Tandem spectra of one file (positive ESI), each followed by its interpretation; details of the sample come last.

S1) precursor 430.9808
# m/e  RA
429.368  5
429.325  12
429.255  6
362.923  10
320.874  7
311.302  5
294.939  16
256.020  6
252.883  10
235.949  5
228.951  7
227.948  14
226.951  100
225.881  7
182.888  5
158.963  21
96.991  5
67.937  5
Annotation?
Likely inorganic or metal-containing ion. Eluted at 10.5 min.

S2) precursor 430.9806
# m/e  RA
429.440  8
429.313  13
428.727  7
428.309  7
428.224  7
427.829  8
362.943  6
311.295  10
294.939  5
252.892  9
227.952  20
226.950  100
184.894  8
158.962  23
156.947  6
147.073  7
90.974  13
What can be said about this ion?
Likely inorganic or metal-containing ion. This scan alone may not settle the call. Eluted at 11.0 min.

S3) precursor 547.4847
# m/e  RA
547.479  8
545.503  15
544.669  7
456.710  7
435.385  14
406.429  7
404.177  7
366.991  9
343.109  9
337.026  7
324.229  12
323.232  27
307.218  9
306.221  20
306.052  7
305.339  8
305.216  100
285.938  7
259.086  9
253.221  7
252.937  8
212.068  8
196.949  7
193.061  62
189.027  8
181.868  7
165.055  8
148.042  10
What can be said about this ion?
Tentative composition C32H68O4P+. Much of the strong signal is not assigned to this ion. Eluted at 11.2 min.

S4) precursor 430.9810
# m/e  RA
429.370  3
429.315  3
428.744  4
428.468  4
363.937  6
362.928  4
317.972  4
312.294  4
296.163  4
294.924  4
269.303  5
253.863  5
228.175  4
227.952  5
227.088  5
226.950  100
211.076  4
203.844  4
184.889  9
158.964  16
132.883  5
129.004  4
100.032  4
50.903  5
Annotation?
Likely inorganic or metal-containing ion. Eluted at 11.6 min.

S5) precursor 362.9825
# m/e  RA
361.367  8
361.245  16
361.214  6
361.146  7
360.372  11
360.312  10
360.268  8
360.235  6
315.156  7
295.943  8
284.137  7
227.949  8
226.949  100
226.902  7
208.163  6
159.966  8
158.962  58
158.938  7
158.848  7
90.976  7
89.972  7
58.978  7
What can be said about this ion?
Likely inorganic or metal-containing ion. Eluted at 11.6 min.

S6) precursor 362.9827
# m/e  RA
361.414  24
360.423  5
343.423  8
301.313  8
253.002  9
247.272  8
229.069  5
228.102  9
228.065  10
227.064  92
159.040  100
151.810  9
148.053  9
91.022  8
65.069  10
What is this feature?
Likely inorganic or metal-containing ion. This scan alone may not settle the call. Eluted at 12.1 min.

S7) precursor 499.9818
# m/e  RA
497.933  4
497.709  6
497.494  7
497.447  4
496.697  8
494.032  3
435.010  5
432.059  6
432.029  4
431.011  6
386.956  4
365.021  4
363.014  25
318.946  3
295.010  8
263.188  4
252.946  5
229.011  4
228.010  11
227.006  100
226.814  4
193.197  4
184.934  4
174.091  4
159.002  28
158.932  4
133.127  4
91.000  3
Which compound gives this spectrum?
Likely inorganic or metal-containing ion. This scan alone may not settle the call. Eluted at 12.5 min.

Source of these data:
Organism: Cyanobacteria
MS platform: maXis
Preparation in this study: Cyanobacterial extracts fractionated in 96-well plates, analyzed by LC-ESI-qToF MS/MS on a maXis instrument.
Method: LC-ESI-qToF MS/MS, maXis
Data set: Cyanobacteria
MassIVE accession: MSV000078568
